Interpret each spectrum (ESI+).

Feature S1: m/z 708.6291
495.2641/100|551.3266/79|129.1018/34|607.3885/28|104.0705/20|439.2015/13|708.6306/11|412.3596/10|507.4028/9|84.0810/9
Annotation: Tentative composition C43H83N2O5+. The selected precursor is its M+1 isotope peak. Eluted at 26.8 min.

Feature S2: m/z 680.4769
495.2635/100 <C30H40O4P+>|551.3264/68 <C34H48O4P+>|607.3890/18 <C38H56O4P+ (C4H11N lost)>|439.2010/15 <C26H32O4P+>|115.0862/7|523.2928/4|184.0732/3|453.1329/2|460.1429/2|109.1016/2
Annotation: [M+NH4]+ of C42H63O4P; best candidate, uncertain: Tris(2,4-di-tert-butylphenyl)phosphate, CC(C)(C)c1ccc(OP(=O)(Oc2ccc(C(C)(C)C)cc2C(C)(C)C)Oc2ccc(C(C)(C)C)cc2C(C)(C)C)c(C(C)(C)C)c1. Eluted at 26.9 min.
Ranked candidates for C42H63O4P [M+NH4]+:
  Tris(2,4-di-tert-butylphenyl)phosphate, CC(C)(C)c1ccc(OP(=O)(Oc2ccc(C(C)(C)C)cc2C(C)(C)C)Oc2ccc(C(C)(C)C)cc2C(C)(C)C)c(C(C)(C)C)c1 0.63
  other 0.37

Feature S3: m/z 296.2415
59.0497/100 <C3H7O+>|117.0908/39 <C6H13O2+>|66.9145/18|251.1848/18 <C12H27O5+ (C2H7N lost)>|57.0340/6 <C3H5O+>|89.0599/6 <C4H9O2+>|175.1328/6|145.1220/4|148.8854/3|93.1250/3
Annotation: Ion C14H34NO5+, likely [M+NH4]+ of C14H30O5; structure open. Eluted at 26.9 min.
Ranked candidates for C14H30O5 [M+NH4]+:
  CCOCC(C)OCC(C)OCC(C)OCC(C)O 0.27
  2-[2-[2-(2-ethoxypropoxy)propoxy]propoxy]propan-1-ol, CCOC(C)COC(C)COC(C)COC(C)CO 0.08
  CCOCCCOCCCOCCCOCCCO (in silico) 0.03
  other 0.62

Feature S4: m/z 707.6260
129.1018/100 <C6H13N2O+>|411.3564/44 <C24H47N2O3+>|84.0810/26 <C5H10N+>|707.6265/25 <C43H83N2O5+ precursor>|393.3459/24 <C24H45N2O2+>|429.3672/17 <C24H49N2O4+>|380.3138/13 <C23H42NO3+>|375.3353/13 <C24H43N2O+>|147.1122/13 <C6H15N2O2+>|116.0705/12 <C5H10NO2+>
Annotation: Tentative composition C43H83N2O5+. Eluted at 26.9 min.

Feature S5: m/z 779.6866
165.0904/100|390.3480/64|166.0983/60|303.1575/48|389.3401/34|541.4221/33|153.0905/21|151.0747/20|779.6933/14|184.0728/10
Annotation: The ion at 390.3480 would be the monomer if this is a proton-bound dimer. No confident formula. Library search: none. Eluted at 27.0 min.

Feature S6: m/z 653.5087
129.1019/100 <C6H13N2O+>|145.0601/80 <C5H9N2O3+>|84.0810/68 <C5H10N+>|395.3275/63 <C23H43N2O3+>|115.0863/49 <C5H11N2O+>|106.0500/45 <C3H8NO3+>|280.2621/34 <C18H34NO+>|147.1125/33 <C6H15N2O2+>|251.2357/29 <C17H31O+>|130.0859/27 <C6H12NO2+>
Annotation: Ion C37H69N2O7+, likely [M+H]+ of C37H68N2O7; structure open. Eluted at 27.0 min.
Ranked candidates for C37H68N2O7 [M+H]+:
  CC(C)CCCCCCCC=CCCC(=O)OC(CCCCCCCCCCCC(C)C)CC(=O)NCC(=O)NC(CO)C(=O)O 0.12
  other 0.88

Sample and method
Species: Olleya algicola
Mass spectrometer: Q Exactive Plus
Preparation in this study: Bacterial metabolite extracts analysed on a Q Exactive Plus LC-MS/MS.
Material: bacterial metabolite extract
Setting: Wadden Sea isolate
Title: microbeMASST submission MPI Bremen
